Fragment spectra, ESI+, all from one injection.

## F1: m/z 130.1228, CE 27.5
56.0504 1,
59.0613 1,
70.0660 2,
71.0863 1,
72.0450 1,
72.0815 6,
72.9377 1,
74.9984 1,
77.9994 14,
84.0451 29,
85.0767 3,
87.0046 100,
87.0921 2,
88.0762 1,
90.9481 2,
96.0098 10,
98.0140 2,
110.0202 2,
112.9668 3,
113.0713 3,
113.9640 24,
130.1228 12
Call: Tentative composition C7H16NO+. Much of the strong signal is not assigned to this ion.

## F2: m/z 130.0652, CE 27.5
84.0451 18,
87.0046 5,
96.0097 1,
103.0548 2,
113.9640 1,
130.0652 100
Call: Tentative composition C9H8N+.

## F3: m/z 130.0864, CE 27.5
56.0505 1,
70.0659 100 C4H8N+ (C2H4O2 lost),
84.0451 28 C4H6NO+ (C2H6O lost),
84.0815 63 C5H10N+ (CH2O2 lost),
112.0872 1,
130.0864 50 C6H12NO2+ (precursor)
Call: Ion C6H12NO2+, likely [M+H]+ of C6H11NO2; structure open.

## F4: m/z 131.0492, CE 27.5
59.0613 1,
72.0816 2,
77.9995 5,
85.0484 2,
86.0608 2,
87.0046 39,
88.0049 7,
90.0081 2,
90.0555 9,
91.0549 5,
95.0496 3,
96.0097 4,
97.0101 6,
99.0138 8,
103.0547 100 C8H7+ (CO lost),
113.9640 11,
114.9664 2,
116.0624 1,
131.0493 39 C9H7O+ (precursor)
Call: [M+H-H2O]+ of C9H8O2, probably Cinnamic acid, O=C(O)C=Cc1ccccc1.
Candidates for C9H8O2 [M+H-H2O]+, with the chance of each: Cinnamic acid, O=C(O)C=Cc1ccccc1, p=0.72 | other, p=0.28

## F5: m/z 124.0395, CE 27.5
78.0347 1 C5H4N+ (CH2O2 lost),
80.0502 5 C5H6N+ (CO2 lost),
96.0449 3 C5H6NO+ (CO lost),
124.0395 100 C6H6NO2+ (precursor)
Call: [M+H]+ of C6H5NO2, probably nicotinic acid, O=C(O)c1cccnc1. Likely class: Pyridines and derivatives.
Candidates for C6H5NO2 [M+H]+, with the chance of each: nicotinic acid, O=C(O)c1cccnc1, p=0.74 | Isonicotinic acid, O=C(O)c1ccncc1, p=0.07 | 1,4-dihydrofuro[3,4-b]pyrrol-6-one, O=C1OCc2cc[nH]c21, p=0.03 | other, p=0.16

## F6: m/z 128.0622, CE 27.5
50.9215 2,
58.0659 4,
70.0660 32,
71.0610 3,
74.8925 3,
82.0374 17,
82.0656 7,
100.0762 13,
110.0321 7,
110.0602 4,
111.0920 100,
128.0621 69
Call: No formula scored well. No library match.

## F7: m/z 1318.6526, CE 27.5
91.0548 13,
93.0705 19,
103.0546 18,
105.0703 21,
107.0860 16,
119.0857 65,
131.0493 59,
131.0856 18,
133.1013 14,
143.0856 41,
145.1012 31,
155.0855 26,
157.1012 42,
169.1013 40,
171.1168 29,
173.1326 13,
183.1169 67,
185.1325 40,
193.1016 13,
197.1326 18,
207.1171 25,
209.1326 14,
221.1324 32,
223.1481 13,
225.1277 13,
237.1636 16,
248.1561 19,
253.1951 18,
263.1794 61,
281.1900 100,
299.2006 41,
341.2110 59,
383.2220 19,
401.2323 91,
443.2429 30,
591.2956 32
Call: Low-mass fragments fit 173.1326 C13H17+, 171.1168 C13H15+, 169.1013 C13H13+, 157.1012 C12H13+, 155.0855 C12H11+, 145.1012 C11H13+, 143.0856 C11H11+, 133.1013 C10H13+, 131.0856 C10H11+, 119.0857 C9H11+, 107.0860 C8H11+, 105.0703 C8H9+, 103.0546 C8H7+. No formula scored well. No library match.

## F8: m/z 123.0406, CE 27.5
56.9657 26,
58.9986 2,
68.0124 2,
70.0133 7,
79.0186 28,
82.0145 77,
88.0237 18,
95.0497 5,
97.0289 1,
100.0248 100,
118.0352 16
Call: Probably not a sample metabolite as such: magnesium adduct ion, MgC4H7N2O+.

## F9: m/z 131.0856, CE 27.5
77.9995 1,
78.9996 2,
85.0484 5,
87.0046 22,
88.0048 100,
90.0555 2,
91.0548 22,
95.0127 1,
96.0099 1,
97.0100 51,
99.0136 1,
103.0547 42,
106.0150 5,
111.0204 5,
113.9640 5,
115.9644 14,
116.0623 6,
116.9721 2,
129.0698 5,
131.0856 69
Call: Tentative composition C10H11+. Much of the strong signal is not assigned to this ion.

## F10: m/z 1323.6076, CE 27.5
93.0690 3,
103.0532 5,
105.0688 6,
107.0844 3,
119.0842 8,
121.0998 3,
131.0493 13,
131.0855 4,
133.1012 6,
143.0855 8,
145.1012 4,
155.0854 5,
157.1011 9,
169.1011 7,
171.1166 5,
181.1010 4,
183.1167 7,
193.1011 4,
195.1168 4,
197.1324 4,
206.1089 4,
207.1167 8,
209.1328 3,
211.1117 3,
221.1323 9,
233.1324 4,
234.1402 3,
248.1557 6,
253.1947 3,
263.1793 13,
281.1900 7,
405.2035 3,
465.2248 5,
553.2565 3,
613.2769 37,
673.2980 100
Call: Low-mass fragments fit 171.1166 C13H15+, 169.1011 C13H13+, 157.1011 C12H13+, 143.0855 C11H11+, 133.1012 C10H13+. No formula scored well. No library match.

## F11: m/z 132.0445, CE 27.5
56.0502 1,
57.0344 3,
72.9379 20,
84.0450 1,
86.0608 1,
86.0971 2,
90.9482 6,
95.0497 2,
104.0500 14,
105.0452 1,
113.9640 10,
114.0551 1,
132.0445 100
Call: Tentative composition C8H6NO+. This spectrum alone may not be enough to confirm it.

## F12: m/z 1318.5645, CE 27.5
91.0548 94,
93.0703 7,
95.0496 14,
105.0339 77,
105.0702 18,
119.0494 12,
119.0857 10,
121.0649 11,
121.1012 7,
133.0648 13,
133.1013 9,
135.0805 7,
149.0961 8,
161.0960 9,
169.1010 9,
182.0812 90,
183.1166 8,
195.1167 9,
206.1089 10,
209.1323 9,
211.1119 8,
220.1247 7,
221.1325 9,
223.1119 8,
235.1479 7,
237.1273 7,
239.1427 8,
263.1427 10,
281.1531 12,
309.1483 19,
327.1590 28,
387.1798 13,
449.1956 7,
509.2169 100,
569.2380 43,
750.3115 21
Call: Low-mass fragments fit 169.1010 C13H13+, 149.0961 C10H13O+, 135.0805 C9H11O+, 133.1013 C10H13+, 121.1012 C9H13+, 121.0649 C8H9O+, 119.0857 C9H11+, 105.0702 C8H9+, 95.0496 C6H7O+, 93.0703 C7H9+, 91.0548 C7H7+. No formula scored well. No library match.

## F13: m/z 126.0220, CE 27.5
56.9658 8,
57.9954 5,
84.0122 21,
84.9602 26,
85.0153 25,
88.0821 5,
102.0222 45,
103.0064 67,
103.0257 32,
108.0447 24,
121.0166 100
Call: Mass differences fit C2H2O to 84.0122. No formula scored well. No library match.

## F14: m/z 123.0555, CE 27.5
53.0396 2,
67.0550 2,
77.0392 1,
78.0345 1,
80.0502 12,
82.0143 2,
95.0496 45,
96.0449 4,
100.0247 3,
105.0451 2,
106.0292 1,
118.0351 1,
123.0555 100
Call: Ion formula C6H7N2O+; adduct and structure open.

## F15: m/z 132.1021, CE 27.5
69.0707 1,
72.9377 1,
86.0971 100 C5H12N+ (CH2O2 lost),
132.1019 2 C6H14NO2+ (precursor)
Call: Ion C6H14NO2+, likely [M+H]+ of C6H13NO2; structure open. Likely class: Carboxylic acids and derivatives.
Candidates for C6H13NO2 [M+H]+, with the chance of each: Leucine, CC(C)CC(N)C(=O)O, p=0.37 | Isoleucine, CCC(C)C(N)C(=O)O, p=0.06 | other, p=0.57

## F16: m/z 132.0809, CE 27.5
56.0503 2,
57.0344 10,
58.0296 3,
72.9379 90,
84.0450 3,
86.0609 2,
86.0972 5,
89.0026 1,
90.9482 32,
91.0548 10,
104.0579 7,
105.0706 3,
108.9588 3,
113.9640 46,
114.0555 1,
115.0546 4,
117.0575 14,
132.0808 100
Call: Tentative composition C9H10N+. Much of the strong signal is not assigned to this ion.

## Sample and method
Species named by the depositors: Taxus wallichiana var. chinensis
Mass spectrometer: Q Exactive
Title: Reference metabolome of Taxus wallichiana var. chinensis, several tissues, redundant spectra removed
